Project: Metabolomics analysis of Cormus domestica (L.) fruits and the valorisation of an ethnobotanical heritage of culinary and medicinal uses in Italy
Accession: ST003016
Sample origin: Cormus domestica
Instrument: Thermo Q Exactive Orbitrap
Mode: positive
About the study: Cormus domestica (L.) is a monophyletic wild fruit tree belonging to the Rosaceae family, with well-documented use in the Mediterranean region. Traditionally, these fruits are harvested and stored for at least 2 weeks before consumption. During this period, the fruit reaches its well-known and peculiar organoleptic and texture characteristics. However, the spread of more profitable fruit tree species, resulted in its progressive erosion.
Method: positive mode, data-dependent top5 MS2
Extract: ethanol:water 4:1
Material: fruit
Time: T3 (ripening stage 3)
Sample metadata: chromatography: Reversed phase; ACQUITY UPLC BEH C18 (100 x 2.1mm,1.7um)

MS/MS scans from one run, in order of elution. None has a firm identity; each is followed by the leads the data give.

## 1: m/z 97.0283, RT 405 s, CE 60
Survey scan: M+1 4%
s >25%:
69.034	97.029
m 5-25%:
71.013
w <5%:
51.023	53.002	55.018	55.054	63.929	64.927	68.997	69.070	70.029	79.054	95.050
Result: Ion C5H5O2+, likely [M+H]+ of C5H4O2; structure open. Estimated probability 0.87.
Chance of each structure for C5H4O2 [M+H]+: 4-Pyrone, O=c1ccocc1: 0.12 | 2,5-dioxabicyclo[4.1.0]hepta-1(6),3-diene, C1=COC2=C(C2)O1: 0.05 | other: 0.83
Assigned peaks: 53.002 C3HO+ (loss of C2H4O) | 69.034 C4H5O+ (loss of CO) | 71.013 C3H3O2+ (loss of C2H2) | 97.029 precursor

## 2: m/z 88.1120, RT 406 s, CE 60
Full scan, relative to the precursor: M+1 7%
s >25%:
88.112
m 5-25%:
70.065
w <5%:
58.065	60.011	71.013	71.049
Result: Tentative composition C5H14N+.

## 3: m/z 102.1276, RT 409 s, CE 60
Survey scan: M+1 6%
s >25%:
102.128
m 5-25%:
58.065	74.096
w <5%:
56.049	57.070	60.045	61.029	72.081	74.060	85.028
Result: [M+H]+ of C6H15N; best candidate, uncertain: Triethylamine, CCN(CC)CC. Class: Organonitrogen compounds. Estimated probability 0.62.
Chance of each structure for C6H15N [M+H]+: Triethylamine, CCN(CC)CC: 0.62 | other: 0.38
Assigned peaks: 57.070 C4H9+ (loss of C2H7N) | 58.065 C3H8N+ (loss of C3H8) | 72.081 C4H10N+ (loss of C2H6) | 74.096 C4H12N+ (loss of C2H4) | 102.128 precursor

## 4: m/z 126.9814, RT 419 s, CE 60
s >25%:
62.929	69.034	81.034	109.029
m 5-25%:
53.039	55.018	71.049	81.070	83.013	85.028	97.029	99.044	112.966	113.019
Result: Likely copper adduct ion: CuC2H8O2+. A better scan would help confirm this. Estimated probability 0.92. The spectrum may be mixed.

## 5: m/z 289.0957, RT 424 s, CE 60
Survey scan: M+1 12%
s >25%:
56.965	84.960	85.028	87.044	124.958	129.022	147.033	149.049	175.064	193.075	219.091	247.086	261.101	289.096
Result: Precursor loses CO to 261.101, C2H2O to 247.086. Low-mass fragments fit 87.044 C4H7O2+, 85.028 C4H5O2+. Formula: undetermined. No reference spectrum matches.

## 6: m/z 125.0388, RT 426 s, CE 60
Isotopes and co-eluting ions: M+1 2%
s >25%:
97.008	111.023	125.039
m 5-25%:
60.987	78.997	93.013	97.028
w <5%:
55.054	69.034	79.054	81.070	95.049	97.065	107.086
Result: Likely aluminium adduct ion: AlC2H10O4+. Estimated probability 0.86.

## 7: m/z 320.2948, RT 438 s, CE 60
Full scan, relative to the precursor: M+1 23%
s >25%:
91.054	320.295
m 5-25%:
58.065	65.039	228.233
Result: Ion C21H38NO+, likely [M]+ of C21H38NO; structure open. Class: Benzene and substituted derivatives. Estimated probability 0.96.
Chance of each structure for C21H38NO [M]+: benzyl-(2-hydroxydodecyl)-dimethylazanium, CCCCCCCCCCC(O)C[N+](C)(C)Cc1ccccc1: 0.30 | benzyl-(11-hydroxydodecyl)-dimethylazanium, CC(O)CCCCCCCCCC[N+](C)(C)Cc1ccccc1: 0.11 | benzyl-(12-hydroxydodecyl)-dimethylazanium, C[N+](C)(CCCCCCCCCCCCO)Cc1ccccc1: 0.04 | benzyl-(7-hydroxydodecyl)-dimethylazanium, CCCCCC(O)CCCCCC[N+](C)(C)Cc1ccccc1: 0.04 | other: 0.51
Assigned peaks: 58.065 C3H8N+ | 65.039 C5H5+ | 91.054 C7H7+ | 228.233 C14H30NO+ (loss of C7H8) | 320.295 precursor

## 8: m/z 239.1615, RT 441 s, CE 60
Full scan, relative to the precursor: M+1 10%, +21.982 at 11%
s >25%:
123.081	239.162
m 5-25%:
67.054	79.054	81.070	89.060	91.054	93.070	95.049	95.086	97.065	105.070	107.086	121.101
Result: Tentative composition C12H24NaO3+. Estimated probability 0.74.
Assigned peaks: 67.054 C5H7+ | 79.054 C6H7+ | 81.070 C6H9+ | 91.054 C7H7+ | 93.070 C7H9+ | 95.049 C6H7O+ | 95.086 C7H11+ | 97.065 C6H9O+ | 105.070 C8H9+ | 107.086 C8H11+ | 121.101 C9H13+ | 123.081 C8H11O+ | 239.162 precursor

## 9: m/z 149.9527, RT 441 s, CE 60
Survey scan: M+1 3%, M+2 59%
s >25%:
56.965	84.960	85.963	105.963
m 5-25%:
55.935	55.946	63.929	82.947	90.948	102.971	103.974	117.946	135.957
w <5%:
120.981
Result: Reads as inorganic or metal-containing ion. Estimated probability 0.80.

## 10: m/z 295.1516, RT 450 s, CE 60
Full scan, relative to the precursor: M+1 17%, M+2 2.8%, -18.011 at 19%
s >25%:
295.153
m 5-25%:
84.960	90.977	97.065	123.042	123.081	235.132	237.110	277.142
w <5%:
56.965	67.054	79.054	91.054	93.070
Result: Ion C14H24NaO5+, likely [M+Na]+ of C14H24O5; structure open. Estimated probability 0.88.
Assigned peaks: 67.054 C5H7+ | 79.054 C6H7+ | 91.054 C7H7+ | 93.070 C7H9+ | 97.065 C6H9O+ | 123.042 C5H8NaO2+ | 123.081 C8H11O+ | 237.110 C11H18NaO4+ (loss of C3H6O) | 277.142 C14H22NaO4+ (loss of H2O) | 295.153 precursor

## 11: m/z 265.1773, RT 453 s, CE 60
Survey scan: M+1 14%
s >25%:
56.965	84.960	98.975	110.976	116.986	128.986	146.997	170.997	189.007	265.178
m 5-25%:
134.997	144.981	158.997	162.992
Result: Formula: undetermined. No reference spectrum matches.

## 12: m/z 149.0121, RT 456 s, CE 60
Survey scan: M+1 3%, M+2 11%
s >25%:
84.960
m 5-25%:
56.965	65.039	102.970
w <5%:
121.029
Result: Likely calcium adduct ion: CaC3H9O4+. Estimated probability 0.96.

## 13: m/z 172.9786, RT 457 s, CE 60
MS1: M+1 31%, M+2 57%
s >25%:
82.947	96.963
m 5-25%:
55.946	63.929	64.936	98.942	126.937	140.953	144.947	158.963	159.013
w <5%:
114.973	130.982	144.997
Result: Reads as inorganic or metal-containing ion. Estimated probability 0.80.

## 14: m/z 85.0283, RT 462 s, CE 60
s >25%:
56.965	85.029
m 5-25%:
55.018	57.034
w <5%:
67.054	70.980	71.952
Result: Ion formula C4H5O2+; adduct and structure open. A better scan would help confirm this. The spectrum may be mixed.

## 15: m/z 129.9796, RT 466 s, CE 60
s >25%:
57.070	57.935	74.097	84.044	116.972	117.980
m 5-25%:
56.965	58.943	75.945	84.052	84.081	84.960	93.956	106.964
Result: Formula: undetermined. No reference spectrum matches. The spectrum may be mixed.

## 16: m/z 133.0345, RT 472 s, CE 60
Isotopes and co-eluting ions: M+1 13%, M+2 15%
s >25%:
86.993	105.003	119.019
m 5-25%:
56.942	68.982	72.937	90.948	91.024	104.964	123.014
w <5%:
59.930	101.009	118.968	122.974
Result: Likely magnesium adduct ion: MgC3H9O4+. Estimated probability 0.97.

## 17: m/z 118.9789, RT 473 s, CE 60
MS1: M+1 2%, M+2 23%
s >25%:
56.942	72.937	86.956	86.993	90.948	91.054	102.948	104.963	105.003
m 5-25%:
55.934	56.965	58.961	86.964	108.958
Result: Precursor loses C2H4 to 90.948, C2H6O to 72.937. Formula: undetermined. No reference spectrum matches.

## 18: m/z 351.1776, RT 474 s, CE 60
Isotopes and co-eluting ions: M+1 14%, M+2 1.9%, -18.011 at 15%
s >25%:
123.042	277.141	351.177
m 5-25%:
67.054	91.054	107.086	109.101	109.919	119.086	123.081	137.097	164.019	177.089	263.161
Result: Low-mass fragments fit 123.081 C8H11O+, 119.086 C9H11+, 109.101 C8H13+, 107.086 C8H11+, 91.054 C7H7+, 67.054 C5H7+. Ranked ion formulas (unconfirmed): C17H28NaO6+ 0.37. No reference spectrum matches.

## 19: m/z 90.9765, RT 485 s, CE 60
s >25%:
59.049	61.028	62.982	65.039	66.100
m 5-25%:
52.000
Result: Precursor loses CO to 62.982. Formula: undetermined. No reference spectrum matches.

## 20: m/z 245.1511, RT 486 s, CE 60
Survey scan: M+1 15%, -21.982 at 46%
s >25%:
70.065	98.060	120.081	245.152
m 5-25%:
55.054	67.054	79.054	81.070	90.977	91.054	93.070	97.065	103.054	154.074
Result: Low-mass fragments fit 98.060 C5H8NO+, 97.065 C6H9O+, 93.070 C7H9+, 91.054 C7H7+, 81.070 C6H9+, 79.054 C6H7+, 70.065 C4H8N+, 67.054 C5H7+, 55.054 C4H7+. Formula: undetermined. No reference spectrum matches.

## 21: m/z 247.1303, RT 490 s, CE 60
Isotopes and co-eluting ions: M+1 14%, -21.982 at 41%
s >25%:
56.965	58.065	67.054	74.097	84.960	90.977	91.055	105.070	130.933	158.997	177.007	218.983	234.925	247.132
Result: Low-mass fragments fit 105.070 C8H9+, 91.055 C7H7+, 74.097 C4H12N+, 67.054 C5H7+, 58.065 C3H8N+. Formula: undetermined. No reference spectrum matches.

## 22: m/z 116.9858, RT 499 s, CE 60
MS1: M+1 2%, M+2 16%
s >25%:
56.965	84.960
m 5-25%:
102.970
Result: Reads as inorganic or metal-containing ion. Estimated probability 0.80.

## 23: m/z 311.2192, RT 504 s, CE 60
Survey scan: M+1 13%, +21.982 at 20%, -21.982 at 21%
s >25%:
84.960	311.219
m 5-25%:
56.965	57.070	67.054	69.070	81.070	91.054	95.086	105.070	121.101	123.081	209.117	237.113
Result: Low-mass fragments fit 105.070 C8H9+, 95.086 C7H11+, 91.054 C7H7+, 81.070 C6H9+, 69.070 C5H9+, 67.054 C5H7+, 57.070 C4H9+. Formula: undetermined. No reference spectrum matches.

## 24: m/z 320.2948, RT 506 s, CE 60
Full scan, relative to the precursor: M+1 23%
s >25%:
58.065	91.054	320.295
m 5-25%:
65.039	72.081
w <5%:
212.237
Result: Ion C21H38NO+, likely [M]+ of C21H38NO; structure open. Class: Benzene and substituted derivatives. Estimated probability 0.96.
Chance of each structure for C21H38NO [M]+: benzyl-(2-hydroxydodecyl)-dimethylazanium, CCCCCCCCCCC(O)C[N+](C)(C)Cc1ccccc1: 0.30 | benzyl-(11-hydroxydodecyl)-dimethylazanium, CC(O)CCCCCCCCCC[N+](C)(C)Cc1ccccc1: 0.11 | benzyl-(12-hydroxydodecyl)-dimethylazanium, C[N+](C)(CCCCCCCCCCCCO)Cc1ccccc1: 0.04 | benzyl-(7-hydroxydodecyl)-dimethylazanium, CCCCCC(O)CCCCCC[N+](C)(C)Cc1ccccc1: 0.04 | other: 0.51
Assigned peaks: 58.065 C3H8N+ | 65.039 C5H5+ | 72.081 C4H10N+ | 91.054 C7H7+ | 320.295 precursor

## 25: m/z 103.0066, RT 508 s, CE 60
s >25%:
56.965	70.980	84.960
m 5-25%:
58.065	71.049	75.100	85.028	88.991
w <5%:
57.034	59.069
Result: Reads as inorganic or metal-containing ion. Estimated probability 0.80. The spectrum may be mixed.

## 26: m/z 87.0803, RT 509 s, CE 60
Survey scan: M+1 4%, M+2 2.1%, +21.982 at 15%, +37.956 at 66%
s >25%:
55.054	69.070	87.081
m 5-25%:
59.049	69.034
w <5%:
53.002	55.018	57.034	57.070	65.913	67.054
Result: Ion C5H11O+, likely [M+H]+ of C5H10O; structure open. Class: Organooxygen compounds. A better scan would help confirm this. Estimated probability 0.93.
Chance of each structure for C5H10O [M+H]+: Pentanal, CCCCC=O: 0.33 | Isovaleraldehyde, CC(C)CC=O: 0.07 | 2-methylbutanal, CCC(C)C=O: 0.06 | 2-methyl-3-buten-2-ol, C=CC(C)(C)O: 0.04 | other: 0.50
Assigned peaks: 55.054 C4H7+ (loss of CH4O) | 59.049 C3H7O+ (loss of C2H4) | 69.070 C5H9+ (loss of H2O) | 87.081 precursor

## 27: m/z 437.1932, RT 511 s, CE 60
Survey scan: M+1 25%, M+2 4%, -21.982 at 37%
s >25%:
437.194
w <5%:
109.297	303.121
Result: Tentative composition C24H30NaO6+. A better scan would help confirm this. Estimated probability 0.78.
Chance of each structure for C24H30O6 [M+Na]+: CCc1ccc(C2OC3COC(c4ccc(CC)cc4)OC3C(C(O)CO)O2)cc1: 0.07 | Dimethyldibenzylidene sorbitol, Cc1ccc(C2OC3COC(c4ccc(C)c(C)c4)OC3C(C(O)CO)O2)cc1C: 0.04 | other: 0.89
Assigned peaks: 303.121 C15H20NaO5+ | 437.194 precursor

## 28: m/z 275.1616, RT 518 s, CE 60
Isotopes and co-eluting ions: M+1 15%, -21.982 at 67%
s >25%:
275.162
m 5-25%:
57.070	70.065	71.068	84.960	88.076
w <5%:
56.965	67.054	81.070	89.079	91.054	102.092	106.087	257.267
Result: Low-mass fragments fit 106.087 C4H12NO2+, 102.092 C5H12NO+, 91.054 C7H7+, 88.076 C4H10NO+, 81.070 C6H9+, 70.065 C4H8N+, 67.054 C5H7+, 57.070 C4H9+. Formula: undetermined. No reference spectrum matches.

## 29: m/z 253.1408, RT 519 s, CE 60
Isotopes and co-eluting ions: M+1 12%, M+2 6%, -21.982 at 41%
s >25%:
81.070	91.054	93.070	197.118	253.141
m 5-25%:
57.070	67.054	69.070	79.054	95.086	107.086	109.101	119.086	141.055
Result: Ion C12H22NaO4+, likely [M+Na]+ of C12H22O4; structure open. Estimated probability 0.75.
Assigned peaks: 57.070 C4H9+ | 67.054 C5H7+ | 69.070 C5H9+ | 79.054 C6H7+ | 81.070 C6H9+ | 91.054 C7H7+ | 93.070 C7H9+ | 95.086 C7H11+ | 107.086 C8H11+ | 109.101 C8H13+ | 119.086 C9H11+ | 141.055 C7H9O3+ | 197.118 C11H17O3+ (loss of CH5NaO) | 253.141 precursor
